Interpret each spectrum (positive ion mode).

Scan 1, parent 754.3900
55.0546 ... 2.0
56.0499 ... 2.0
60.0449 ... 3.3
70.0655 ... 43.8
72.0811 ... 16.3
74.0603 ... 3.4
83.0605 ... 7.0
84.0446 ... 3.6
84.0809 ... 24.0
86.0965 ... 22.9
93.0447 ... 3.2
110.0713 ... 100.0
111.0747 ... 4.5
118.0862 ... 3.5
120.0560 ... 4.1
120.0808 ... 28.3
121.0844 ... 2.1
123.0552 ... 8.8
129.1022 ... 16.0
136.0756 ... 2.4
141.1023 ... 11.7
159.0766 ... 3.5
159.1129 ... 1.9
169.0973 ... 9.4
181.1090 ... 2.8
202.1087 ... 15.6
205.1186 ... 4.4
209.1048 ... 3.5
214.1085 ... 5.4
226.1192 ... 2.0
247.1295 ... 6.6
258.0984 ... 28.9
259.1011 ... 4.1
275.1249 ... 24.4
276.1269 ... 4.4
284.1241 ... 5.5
Low-mass fragments fit 169.0973 C8H13N2O2+, 141.1023 C7H13N2O+, 129.1022 C6H13N2O+, 123.0552 C6H7N2O+, 120.0808 C8H10N+, 110.0713 C5H8N3+, 86.0965 C5H12N+, 84.0809 C5H10N+, 83.0605 C4H7N2+, 72.0811 C4H10N+, 70.0655 C4H8N+. No confident formula. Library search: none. Retention time: 3.6 min.

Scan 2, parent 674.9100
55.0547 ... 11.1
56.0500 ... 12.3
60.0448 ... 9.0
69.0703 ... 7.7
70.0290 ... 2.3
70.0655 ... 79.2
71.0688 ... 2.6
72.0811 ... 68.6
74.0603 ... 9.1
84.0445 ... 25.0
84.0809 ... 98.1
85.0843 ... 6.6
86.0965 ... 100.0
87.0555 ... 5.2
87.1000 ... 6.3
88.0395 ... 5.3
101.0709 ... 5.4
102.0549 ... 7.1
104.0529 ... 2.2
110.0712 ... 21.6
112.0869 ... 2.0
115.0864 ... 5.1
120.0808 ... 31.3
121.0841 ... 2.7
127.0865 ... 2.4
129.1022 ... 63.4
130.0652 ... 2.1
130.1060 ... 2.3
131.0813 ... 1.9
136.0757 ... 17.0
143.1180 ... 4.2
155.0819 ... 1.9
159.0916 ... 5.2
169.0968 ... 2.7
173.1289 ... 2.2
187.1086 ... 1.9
Low-mass fragments fit 159.0916 C10H11N2+, 136.0757 C8H10NO+, 129.1022 C6H13N2O+, 120.0808 C8H10N+, 115.0864 C5H11N2O+, 110.0712 C5H8N3+, 102.0549 C4H8NO2+, 101.0709 C4H9N2O+, 88.0395 C3H6NO2+, 87.0555 C3H7N2O+, 86.0965 C5H12N+, 84.0809 C5H10N+, 84.0445 C4H6NO+, 74.0603 C3H8NO+, 72.0811 C4H10N+, 70.0655 C4H8N+, 69.0703 C5H9+, 60.0448 C2H6NO+, 56.0500 C3H6N+, 55.0547 C4H7+. No confident formula. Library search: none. Retention time: 3.6 min.

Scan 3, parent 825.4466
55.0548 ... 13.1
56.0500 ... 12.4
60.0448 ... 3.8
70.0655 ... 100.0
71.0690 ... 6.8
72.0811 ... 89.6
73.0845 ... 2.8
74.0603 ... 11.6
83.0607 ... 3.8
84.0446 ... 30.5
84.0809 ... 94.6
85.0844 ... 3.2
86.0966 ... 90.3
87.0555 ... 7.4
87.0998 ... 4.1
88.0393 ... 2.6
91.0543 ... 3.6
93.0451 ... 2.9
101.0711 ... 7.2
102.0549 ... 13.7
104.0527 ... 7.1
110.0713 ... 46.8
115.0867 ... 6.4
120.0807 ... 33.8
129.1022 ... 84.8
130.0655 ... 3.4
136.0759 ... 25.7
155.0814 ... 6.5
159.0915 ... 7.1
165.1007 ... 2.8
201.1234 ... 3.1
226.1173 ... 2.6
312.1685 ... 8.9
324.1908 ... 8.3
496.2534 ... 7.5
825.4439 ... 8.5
Low-mass fragments fit 159.0915 C10H11N2+, 155.0814 C7H11N2O2+, 136.0759 C8H10NO+, 129.1022 C6H13N2O+, 120.0807 C8H10N+, 115.0867 C5H11N2O+, 110.0713 C5H8N3+, 102.0549 C4H8NO2+, 101.0711 C4H9N2O+, 87.0555 C3H7N2O+, 86.0966 C5H12N+, 84.0809 C5H10N+, 84.0446 C4H6NO+, 74.0603 C3H8NO+, 72.0811 C4H10N+, 70.0655 C4H8N+, 56.0500 C3H6N+, 55.0548 C4H7+. No confident formula. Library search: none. Retention time: 3.7 min.

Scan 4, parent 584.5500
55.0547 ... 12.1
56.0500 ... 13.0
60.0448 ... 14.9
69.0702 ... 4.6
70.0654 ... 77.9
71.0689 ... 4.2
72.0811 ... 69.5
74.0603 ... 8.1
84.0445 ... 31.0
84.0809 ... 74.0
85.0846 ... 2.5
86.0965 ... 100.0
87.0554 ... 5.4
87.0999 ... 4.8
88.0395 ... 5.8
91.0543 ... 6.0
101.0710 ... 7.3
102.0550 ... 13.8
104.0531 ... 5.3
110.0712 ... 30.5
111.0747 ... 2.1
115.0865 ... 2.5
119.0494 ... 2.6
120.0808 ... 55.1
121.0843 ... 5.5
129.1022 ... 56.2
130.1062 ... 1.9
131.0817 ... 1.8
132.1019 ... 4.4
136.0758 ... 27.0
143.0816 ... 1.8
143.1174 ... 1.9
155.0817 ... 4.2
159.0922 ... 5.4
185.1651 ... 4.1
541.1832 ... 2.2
Low-mass fragments fit 159.0922 C10H11N2+, 136.0758 C8H10NO+, 129.1022 C6H13N2O+, 120.0808 C8H10N+, 110.0712 C5H8N3+, 102.0550 C4H8NO2+, 101.0710 C4H9N2O+, 91.0543 C7H7+, 88.0395 C3H6NO2+, 87.0554 C3H7N2O+, 86.0965 C5H12N+, 84.0809 C5H10N+, 84.0445 C4H6NO+, 74.0603 C3H8NO+, 72.0811 C4H10N+, 70.0654 C4H8N+, 60.0448 C2H6NO+, 56.0500 C3H6N+, 55.0547 C4H7+. No confident formula. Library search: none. Retention time: 3.7 min.

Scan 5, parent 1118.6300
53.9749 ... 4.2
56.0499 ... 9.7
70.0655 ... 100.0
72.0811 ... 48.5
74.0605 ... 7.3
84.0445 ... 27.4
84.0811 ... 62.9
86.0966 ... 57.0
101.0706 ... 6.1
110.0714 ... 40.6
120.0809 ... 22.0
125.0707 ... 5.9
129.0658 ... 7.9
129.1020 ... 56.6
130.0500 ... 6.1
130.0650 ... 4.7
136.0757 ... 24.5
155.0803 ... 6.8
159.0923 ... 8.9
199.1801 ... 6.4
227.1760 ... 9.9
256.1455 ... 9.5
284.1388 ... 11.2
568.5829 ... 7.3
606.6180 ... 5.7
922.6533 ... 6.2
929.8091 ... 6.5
Low-mass fragments fit 159.0923 C10H11N2+, 136.0757 C8H10NO+, 130.0500 C5H8NO3+, 129.0658 C5H9N2O2+, 125.0707 C6H9N2O+, 120.0809 C8H10N+, 110.0714 C5H8N3+, 101.0706 C4H9N2O+, 86.0966 C5H12N+, 84.0811 C5H10N+, 84.0445 C4H6NO+, 74.0605 C3H8NO+, 72.0811 C4H10N+, 70.0655 C4H8N+, 56.0499 C3H6N+. No confident formula. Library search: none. Retention time: 3.8 min.

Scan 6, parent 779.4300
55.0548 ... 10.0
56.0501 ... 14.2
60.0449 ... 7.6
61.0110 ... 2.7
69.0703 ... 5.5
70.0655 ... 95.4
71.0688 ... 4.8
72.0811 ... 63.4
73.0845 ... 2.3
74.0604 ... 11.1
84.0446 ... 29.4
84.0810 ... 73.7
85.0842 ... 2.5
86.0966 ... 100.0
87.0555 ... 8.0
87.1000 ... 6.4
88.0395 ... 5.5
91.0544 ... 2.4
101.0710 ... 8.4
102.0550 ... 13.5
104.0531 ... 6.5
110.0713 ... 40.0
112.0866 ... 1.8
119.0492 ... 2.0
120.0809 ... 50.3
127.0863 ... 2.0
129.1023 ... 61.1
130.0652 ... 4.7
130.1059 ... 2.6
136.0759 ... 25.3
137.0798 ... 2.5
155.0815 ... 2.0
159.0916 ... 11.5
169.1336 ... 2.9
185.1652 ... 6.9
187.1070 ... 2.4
Low-mass fragments fit 159.0916 C10H11N2+, 136.0759 C8H10NO+, 129.1023 C6H13N2O+, 120.0809 C8H10N+, 110.0713 C5H8N3+, 102.0550 C4H8NO2+, 101.0710 C4H9N2O+, 88.0395 C3H6NO2+, 87.0555 C3H7N2O+, 86.0966 C5H12N+, 84.0810 C5H10N+, 84.0446 C4H6NO+, 74.0604 C3H8NO+, 72.0811 C4H10N+, 70.0655 C4H8N+, 69.0703 C5H9+, 60.0449 C2H6NO+, 56.0501 C3H6N+, 55.0548 C4H7+. No confident formula. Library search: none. Retention time: 3.9 min.

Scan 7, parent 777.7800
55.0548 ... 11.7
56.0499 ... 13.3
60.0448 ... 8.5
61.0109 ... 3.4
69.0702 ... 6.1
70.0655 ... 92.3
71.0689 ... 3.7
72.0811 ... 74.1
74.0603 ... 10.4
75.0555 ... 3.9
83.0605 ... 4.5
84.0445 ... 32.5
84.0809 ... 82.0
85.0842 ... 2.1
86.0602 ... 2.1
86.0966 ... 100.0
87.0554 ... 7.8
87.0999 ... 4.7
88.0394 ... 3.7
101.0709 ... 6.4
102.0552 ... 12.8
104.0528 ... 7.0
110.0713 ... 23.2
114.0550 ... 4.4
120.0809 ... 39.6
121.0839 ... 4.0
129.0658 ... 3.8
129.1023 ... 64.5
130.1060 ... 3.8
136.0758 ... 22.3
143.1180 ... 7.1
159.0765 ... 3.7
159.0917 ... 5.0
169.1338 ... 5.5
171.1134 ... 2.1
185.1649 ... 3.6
Low-mass fragments fit 169.1338 C9H17N2O+, 159.0917 C10H11N2+, 143.1180 C7H15N2O+, 136.0758 C8H10NO+, 129.1023 C6H13N2O+, 120.0809 C8H10N+, 110.0713 C5H8N3+, 102.0552 C4H8NO2+, 101.0709 C4H9N2O+, 87.0554 C3H7N2O+, 86.0966 C5H12N+, 84.0809 C5H10N+, 84.0445 C4H6NO+, 74.0603 C3H8NO+, 72.0811 C4H10N+, 70.0655 C4H8N+, 69.0702 C5H9+, 60.0448 C2H6NO+, 56.0499 C3H6N+, 55.0548 C4H7+. No confident formula. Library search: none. Retention time: 3.9 min.

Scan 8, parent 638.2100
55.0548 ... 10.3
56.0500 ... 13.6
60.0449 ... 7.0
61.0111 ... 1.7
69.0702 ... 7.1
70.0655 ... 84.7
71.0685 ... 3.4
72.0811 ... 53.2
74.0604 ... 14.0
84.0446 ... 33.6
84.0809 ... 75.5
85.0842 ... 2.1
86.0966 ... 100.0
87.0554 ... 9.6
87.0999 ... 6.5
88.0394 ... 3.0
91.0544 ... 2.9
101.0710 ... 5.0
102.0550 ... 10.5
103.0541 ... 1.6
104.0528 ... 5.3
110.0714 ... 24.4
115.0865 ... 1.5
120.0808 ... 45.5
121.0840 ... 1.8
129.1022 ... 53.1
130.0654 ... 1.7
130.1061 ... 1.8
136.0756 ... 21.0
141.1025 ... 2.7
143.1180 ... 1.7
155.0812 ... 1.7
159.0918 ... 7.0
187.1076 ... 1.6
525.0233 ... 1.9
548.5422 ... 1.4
Low-mass fragments fit 159.0918 C10H11N2+, 136.0756 C8H10NO+, 129.1022 C6H13N2O+, 120.0808 C8H10N+, 110.0714 C5H8N3+, 102.0550 C4H8NO2+, 87.0554 C3H7N2O+, 86.0966 C5H12N+, 84.0809 C5H10N+, 84.0446 C4H6NO+, 74.0604 C3H8NO+, 72.0811 C4H10N+, 70.0655 C4H8N+, 69.0702 C5H9+, 60.0449 C2H6NO+, 56.0500 C3H6N+, 55.0548 C4H7+. No confident formula. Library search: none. Retention time: 4.0 min.

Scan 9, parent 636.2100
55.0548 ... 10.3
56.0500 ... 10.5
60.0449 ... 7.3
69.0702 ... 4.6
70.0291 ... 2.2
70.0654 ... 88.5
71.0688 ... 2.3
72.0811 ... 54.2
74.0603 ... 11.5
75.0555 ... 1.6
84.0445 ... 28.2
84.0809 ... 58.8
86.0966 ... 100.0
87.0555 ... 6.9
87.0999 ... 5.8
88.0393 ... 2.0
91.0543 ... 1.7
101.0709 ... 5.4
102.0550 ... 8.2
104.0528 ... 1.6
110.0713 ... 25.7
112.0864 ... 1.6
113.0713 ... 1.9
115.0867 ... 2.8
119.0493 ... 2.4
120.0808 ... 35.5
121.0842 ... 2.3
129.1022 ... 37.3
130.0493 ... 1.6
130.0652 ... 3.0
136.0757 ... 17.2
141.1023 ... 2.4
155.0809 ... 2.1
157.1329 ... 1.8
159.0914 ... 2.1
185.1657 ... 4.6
Low-mass fragments fit 136.0757 C8H10NO+, 129.1022 C6H13N2O+, 120.0808 C8H10N+, 110.0713 C5H8N3+, 102.0550 C4H8NO2+, 101.0709 C4H9N2O+, 87.0555 C3H7N2O+, 86.0966 C5H12N+, 84.0809 C5H10N+, 84.0445 C4H6NO+, 74.0603 C3H8NO+, 72.0811 C4H10N+, 70.0654 C4H8N+, 60.0449 C2H6NO+, 56.0500 C3H6N+, 55.0548 C4H7+. Ranked ion formulas (unconfirmed): C32H35N3O9P+ (95% of fragment height). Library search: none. Retention time: 4.0 min.

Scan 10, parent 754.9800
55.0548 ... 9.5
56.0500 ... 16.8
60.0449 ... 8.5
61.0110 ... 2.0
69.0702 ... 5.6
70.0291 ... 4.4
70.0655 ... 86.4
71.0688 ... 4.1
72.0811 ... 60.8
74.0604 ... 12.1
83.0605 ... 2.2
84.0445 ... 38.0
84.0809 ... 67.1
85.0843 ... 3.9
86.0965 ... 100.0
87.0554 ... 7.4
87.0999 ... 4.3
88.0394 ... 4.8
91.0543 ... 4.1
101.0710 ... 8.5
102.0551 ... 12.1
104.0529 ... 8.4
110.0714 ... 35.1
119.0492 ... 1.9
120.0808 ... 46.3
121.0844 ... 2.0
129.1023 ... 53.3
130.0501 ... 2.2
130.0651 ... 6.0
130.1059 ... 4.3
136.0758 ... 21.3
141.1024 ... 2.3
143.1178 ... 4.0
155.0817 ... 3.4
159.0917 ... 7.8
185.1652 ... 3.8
Low-mass fragments fit 159.0917 C10H11N2+, 136.0758 C8H10NO+, 130.0651 C9H8N+, 129.1023 C6H13N2O+, 120.0808 C8H10N+, 110.0714 C5H8N3+, 102.0551 C4H8NO2+, 101.0710 C4H9N2O+, 87.0554 C3H7N2O+, 86.0965 C5H12N+, 84.0809 C5H10N+, 84.0445 C4H6NO+, 74.0604 C3H8NO+, 72.0811 C4H10N+, 70.0655 C4H8N+, 69.0702 C5H9+, 60.0449 C2H6NO+, 56.0500 C3H6N+, 55.0548 C4H7+. No confident formula. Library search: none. Retention time: 4.1 min.

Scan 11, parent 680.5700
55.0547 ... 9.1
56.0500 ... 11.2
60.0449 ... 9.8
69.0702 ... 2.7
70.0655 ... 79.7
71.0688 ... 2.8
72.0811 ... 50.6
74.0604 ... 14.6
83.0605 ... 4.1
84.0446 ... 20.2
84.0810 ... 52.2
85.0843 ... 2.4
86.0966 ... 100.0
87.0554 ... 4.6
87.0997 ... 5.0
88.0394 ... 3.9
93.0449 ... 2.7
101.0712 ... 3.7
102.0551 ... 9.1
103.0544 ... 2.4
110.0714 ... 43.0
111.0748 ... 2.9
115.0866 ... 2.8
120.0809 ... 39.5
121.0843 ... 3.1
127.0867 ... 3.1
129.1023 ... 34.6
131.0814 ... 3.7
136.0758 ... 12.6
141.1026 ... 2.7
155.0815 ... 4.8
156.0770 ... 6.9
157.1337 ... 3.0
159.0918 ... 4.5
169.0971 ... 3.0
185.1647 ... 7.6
Low-mass fragments fit 156.0770 C6H10N3O2+, 136.0758 C8H10NO+, 129.1023 C6H13N2O+, 120.0809 C8H10N+, 110.0714 C5H8N3+, 102.0551 C4H8NO2+, 86.0966 C5H12N+, 84.0810 C5H10N+, 84.0446 C4H6NO+, 74.0604 C3H8NO+, 72.0811 C4H10N+, 70.0655 C4H8N+, 60.0449 C2H6NO+, 56.0500 C3H6N+, 55.0547 C4H7+. Ranked ion formulas (unconfirmed): C43H74N3O3+ (98% of fragment height). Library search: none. Retention time: 4.1 min.

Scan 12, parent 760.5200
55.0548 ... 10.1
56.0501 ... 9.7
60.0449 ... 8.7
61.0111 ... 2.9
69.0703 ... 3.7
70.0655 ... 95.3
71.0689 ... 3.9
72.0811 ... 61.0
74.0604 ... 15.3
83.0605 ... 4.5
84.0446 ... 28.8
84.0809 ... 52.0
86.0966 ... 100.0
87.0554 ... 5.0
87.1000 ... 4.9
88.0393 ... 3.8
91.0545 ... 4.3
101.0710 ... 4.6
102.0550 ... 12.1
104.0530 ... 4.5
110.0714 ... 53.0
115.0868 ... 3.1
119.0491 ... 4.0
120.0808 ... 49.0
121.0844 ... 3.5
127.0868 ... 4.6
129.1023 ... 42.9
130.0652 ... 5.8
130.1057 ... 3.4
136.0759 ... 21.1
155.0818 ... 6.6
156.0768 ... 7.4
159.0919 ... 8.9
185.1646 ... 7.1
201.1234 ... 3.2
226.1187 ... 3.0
Low-mass fragments fit 159.0919 C10H11N2+, 156.0768 C6H10N3O2+, 155.0818 C7H11N2O2+, 136.0759 C8H10NO+, 130.0652 C9H8N+, 129.1023 C6H13N2O+, 120.0808 C8H10N+, 110.0714 C5H8N3+, 102.0550 C4H8NO2+, 86.0966 C5H12N+, 84.0809 C5H10N+, 84.0446 C4H6NO+, 74.0604 C3H8NO+, 72.0811 C4H10N+, 70.0655 C4H8N+, 60.0449 C2H6NO+, 56.0501 C3H6N+, 55.0548 C4H7+. No confident formula. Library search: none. Retention time: 4.1 min.

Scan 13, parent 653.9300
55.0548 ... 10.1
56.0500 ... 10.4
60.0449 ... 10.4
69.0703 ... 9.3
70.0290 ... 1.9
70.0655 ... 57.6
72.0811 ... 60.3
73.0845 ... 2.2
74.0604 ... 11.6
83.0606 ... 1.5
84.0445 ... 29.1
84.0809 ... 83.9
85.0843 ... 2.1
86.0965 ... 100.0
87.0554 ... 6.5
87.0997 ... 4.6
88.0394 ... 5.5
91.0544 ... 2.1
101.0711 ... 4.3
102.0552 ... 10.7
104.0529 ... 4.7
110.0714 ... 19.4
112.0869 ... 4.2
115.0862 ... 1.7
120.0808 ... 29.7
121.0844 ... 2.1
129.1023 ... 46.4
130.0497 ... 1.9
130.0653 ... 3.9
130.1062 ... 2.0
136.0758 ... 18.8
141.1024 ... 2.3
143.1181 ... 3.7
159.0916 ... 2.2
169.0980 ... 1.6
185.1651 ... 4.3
Low-mass fragments fit 136.0758 C8H10NO+, 129.1023 C6H13N2O+, 120.0808 C8H10N+, 110.0714 C5H8N3+, 102.0552 C4H8NO2+, 88.0394 C3H6NO2+, 87.0554 C3H7N2O+, 86.0965 C5H12N+, 84.0809 C5H10N+, 84.0445 C4H6NO+, 74.0604 C3H8NO+, 72.0811 C4H10N+, 70.0655 C4H8N+, 69.0703 C5H9+, 60.0449 C2H6NO+, 56.0500 C3H6N+, 55.0548 C4H7+. No confident formula. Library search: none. Retention time: 4.1 min.

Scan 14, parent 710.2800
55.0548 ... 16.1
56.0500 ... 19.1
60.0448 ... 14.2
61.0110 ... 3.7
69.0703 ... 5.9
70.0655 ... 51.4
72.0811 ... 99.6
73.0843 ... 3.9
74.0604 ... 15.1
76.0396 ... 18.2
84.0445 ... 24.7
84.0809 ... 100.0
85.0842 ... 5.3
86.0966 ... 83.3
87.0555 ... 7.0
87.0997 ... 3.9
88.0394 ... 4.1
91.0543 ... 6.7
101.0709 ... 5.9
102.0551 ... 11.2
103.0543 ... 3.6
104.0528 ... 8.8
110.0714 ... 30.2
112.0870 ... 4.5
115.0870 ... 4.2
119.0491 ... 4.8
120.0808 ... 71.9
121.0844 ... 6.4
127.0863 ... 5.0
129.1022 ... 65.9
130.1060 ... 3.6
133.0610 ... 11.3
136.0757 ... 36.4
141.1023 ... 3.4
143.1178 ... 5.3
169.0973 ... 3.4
Low-mass fragments fit 143.1178 C7H15N2O+, 136.0757 C8H10NO+, 129.1022 C6H13N2O+, 120.0808 C8H10N+, 110.0714 C5H8N3+, 102.0551 C4H8NO2+, 101.0709 C4H9N2O+, 91.0543 C7H7+, 87.0555 C3H7N2O+, 86.0966 C5H12N+, 84.0809 C5H10N+, 84.0445 C4H6NO+, 76.0396 C2H6NO2+, 74.0604 C3H8NO+, 72.0811 C4H10N+, 70.0655 C4H8N+, 69.0703 C5H9+, 60.0448 C2H6NO+, 56.0500 C3H6N+, 55.0548 C4H7+. No confident formula. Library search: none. Retention time: 4.2 min.

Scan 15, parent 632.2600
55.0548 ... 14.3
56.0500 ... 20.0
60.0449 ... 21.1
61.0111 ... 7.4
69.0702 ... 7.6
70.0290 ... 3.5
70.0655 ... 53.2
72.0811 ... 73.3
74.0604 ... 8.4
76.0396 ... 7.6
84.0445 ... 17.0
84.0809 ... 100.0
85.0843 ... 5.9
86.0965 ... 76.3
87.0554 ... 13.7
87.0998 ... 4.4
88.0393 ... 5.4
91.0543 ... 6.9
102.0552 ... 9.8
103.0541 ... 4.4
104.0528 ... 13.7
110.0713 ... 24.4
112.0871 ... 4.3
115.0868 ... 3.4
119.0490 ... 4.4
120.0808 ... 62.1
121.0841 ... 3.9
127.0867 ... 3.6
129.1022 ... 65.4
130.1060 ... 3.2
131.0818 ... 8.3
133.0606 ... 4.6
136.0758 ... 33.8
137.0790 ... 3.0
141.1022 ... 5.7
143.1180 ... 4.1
Low-mass fragments fit 141.1022 C7H13N2O+, 136.0758 C8H10NO+, 131.0818 C5H11N2O2+, 129.1022 C6H13N2O+, 120.0808 C8H10N+, 110.0713 C5H8N3+, 102.0552 C4H8NO2+, 91.0543 C7H7+, 88.0393 C3H6NO2+, 87.0554 C3H7N2O+, 86.0965 C5H12N+, 84.0809 C5H10N+, 84.0445 C4H6NO+, 76.0396 C2H6NO2+, 74.0604 C3H8NO+, 72.0811 C4H10N+, 70.0655 C4H8N+, 69.0702 C5H9+, 60.0449 C2H6NO+, 56.0500 C3H6N+, 55.0548 C4H7+. Ranked ion formulas (unconfirmed): C34H38N3O9+ (94% of fragment height). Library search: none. Retention time: 4.2 min.

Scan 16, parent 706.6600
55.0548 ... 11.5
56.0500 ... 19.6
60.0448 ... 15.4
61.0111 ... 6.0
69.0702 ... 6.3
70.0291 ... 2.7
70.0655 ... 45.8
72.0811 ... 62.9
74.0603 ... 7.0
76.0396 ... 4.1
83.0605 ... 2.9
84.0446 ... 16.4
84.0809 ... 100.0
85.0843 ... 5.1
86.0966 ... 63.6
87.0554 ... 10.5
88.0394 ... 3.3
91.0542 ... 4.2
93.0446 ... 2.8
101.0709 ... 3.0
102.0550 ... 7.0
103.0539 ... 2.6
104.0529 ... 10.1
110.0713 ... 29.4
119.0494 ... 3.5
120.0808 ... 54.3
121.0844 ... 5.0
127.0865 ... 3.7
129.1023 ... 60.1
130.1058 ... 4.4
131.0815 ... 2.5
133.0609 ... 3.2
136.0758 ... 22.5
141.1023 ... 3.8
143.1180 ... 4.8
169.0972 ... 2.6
Low-mass fragments fit 136.0758 C8H10NO+, 129.1023 C6H13N2O+, 120.0808 C8H10N+, 110.0713 C5H8N3+, 102.0550 C4H8NO2+, 87.0554 C3H7N2O+, 86.0966 C5H12N+, 84.0809 C5H10N+, 84.0446 C4H6NO+, 74.0603 C3H8NO+, 72.0811 C4H10N+, 70.0655 C4H8N+, 69.0702 C5H9+, 60.0448 C2H6NO+, 56.0500 C3H6N+, 55.0548 C4H7+. No confident formula. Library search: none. Retention time: 4.2 min.

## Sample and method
Source: Mus musculus
Instrument: Q Exactive
Preparation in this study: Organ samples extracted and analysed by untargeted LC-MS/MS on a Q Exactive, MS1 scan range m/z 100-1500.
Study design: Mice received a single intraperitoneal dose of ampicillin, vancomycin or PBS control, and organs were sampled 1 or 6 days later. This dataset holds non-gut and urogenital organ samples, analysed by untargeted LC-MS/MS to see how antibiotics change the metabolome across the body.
Sex: female
Material: spleen
Project: ABX 3D Mouse Plates 22-28
